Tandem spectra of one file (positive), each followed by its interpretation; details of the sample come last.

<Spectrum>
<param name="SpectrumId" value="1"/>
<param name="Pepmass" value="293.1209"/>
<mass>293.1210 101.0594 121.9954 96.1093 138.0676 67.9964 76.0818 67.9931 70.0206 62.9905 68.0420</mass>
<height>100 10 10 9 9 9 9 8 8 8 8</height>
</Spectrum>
Tentative composition C11H18N4NaO4+. A better scan would help confirm this. Retention 4.6 min. CE 35.

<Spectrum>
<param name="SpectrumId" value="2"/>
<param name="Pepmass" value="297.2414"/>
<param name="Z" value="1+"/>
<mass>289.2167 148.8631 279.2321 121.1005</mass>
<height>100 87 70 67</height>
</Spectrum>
Ion formula C18H33O3+; adduct and structure open. Some main peaks are unassigned, so the spectrum may be mixed. Retention 4.5 min. CE 35.

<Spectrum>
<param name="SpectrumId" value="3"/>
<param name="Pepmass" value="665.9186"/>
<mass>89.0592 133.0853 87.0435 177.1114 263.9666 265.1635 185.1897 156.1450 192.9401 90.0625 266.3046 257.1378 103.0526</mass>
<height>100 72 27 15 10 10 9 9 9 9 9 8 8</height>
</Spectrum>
No annotation. The spectrum may be mixed. Retention 4.5 min. CE 35.

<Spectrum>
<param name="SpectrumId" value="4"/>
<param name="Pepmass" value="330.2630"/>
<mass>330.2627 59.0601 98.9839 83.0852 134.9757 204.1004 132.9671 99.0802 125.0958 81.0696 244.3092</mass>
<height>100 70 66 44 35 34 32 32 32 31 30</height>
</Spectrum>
Ion formula C18H36NO4+; adduct and structure open. A better scan would help confirm this. Some main peaks are unassigned, so the spectrum may be mixed. Retention 4.5 min. CE 35.

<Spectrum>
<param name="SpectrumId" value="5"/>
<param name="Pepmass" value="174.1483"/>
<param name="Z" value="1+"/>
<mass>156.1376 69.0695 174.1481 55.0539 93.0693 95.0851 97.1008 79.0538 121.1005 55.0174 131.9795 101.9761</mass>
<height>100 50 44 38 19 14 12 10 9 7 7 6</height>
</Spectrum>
Tentatively 9-aminononanoic acid, NCCCCCCCCC(=O)O (C9H19NO2, [M+H]+). (p = 0.63). Retention 4.5 min. CE 35.
Peak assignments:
  55.0174 = C3H3O+ loss of C6H17NO
  55.0539 = C4H7+ loss of C5H13NO2
  69.0695 = C5H9+ loss of C4H11NO2
  79.0538 = C6H7+ loss of C3H13NO2
  93.0693 = C7H9+ loss of C2H11NO2
  95.0851 = C7H11+ loss of C2H9NO2
  97.1008 = C7H13+ loss of C2H7NO2
  121.1005 = C9H13+ loss of 2 H2O + NH3
  156.1376 = C9H18NO+ loss of H2O
  174.1481 = C9H20NO2+ (precursor)
Structure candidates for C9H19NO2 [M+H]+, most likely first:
  9-aminononanoic acid, NCCCCCCCCC(=O)O: 0.63
  other: 0.37

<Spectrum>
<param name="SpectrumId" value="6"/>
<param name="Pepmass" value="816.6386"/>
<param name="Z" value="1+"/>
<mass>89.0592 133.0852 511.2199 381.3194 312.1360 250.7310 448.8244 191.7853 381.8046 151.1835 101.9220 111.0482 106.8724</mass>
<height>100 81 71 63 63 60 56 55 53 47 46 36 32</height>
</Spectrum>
Tentative composition C42H90NO13+. Some main peaks are unassigned, so the spectrum may be mixed. Retention 4.5 min. CE 35.

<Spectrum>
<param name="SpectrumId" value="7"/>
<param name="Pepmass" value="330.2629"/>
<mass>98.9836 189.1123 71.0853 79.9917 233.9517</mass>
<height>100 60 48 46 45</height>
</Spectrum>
Tentative composition C18H36NO4+. Some main peaks are unassigned, so the spectrum may be mixed. Retention 4.6 min. CE 35.

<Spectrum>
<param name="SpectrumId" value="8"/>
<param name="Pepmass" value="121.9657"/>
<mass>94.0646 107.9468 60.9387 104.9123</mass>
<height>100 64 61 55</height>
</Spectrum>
Reads as inorganic or metal-containing ion. (p = 0.65). Retention 4.5 min. CE 35.

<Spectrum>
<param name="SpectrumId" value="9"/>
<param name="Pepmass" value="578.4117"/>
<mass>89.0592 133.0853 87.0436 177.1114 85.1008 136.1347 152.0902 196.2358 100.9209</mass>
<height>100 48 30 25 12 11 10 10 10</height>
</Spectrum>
Not annotated. The spectrum may be mixed. Retention 4.6 min. CE 35.

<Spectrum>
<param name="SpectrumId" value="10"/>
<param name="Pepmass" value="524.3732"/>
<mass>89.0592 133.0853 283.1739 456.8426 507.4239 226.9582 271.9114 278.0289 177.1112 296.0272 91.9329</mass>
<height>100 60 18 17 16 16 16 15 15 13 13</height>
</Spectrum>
No annotation. The spectrum may be mixed. Retention 4.6 min. CE 35.

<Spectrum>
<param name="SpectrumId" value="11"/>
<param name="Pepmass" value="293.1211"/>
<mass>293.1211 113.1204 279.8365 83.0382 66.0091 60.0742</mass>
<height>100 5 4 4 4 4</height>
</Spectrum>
Tentative composition C11H18N4NaO4+. A better scan would help confirm this. Retention 4.5 min. CE 35.

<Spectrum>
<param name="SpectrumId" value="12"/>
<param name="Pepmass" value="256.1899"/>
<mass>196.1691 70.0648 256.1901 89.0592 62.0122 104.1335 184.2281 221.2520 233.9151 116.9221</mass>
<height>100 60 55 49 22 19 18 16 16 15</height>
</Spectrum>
Tentative composition C14H26NO3+. (p = 0.81). Retention 4.5 min. CE 35.
Peak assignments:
  70.0648 = C4H8N+ loss of C10H18O3
  196.1691 = C12H22NO+ loss of C2H4O2
  256.1901 = C14H26NO3+ (precursor)

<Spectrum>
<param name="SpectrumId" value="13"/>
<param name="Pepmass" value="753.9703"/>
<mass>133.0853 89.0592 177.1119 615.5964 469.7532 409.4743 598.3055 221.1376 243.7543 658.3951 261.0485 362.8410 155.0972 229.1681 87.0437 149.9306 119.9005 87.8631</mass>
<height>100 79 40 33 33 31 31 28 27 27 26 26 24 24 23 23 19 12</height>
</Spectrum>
Not annotated. The spectrum may be mixed. Retention 4.6 min. CE 35.

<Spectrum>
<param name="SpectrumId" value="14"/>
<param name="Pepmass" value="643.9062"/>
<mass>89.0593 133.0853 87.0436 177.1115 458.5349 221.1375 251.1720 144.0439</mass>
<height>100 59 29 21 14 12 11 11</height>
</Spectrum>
Unassigned. The spectrum may be mixed. Retention 4.5 min. CE 35.

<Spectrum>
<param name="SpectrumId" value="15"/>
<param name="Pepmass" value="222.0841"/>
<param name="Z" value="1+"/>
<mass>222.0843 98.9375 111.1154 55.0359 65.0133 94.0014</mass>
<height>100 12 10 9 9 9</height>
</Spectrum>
Ion formula C8H13N3NaO3+; adduct and structure open. This ion alone may not settle the call. Retention 4.5 min. CE 35.

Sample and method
Organism or sample type: Homo sapiens
Mass spectrometer: Obitrap ID-X Tribrid
Decomposition stage: Skeletonised
Time: 872 days post-mortem
Material: tibial bone
Method: HILIC, positive ESI, metabolomics
Clinical group: deceased body donor
Data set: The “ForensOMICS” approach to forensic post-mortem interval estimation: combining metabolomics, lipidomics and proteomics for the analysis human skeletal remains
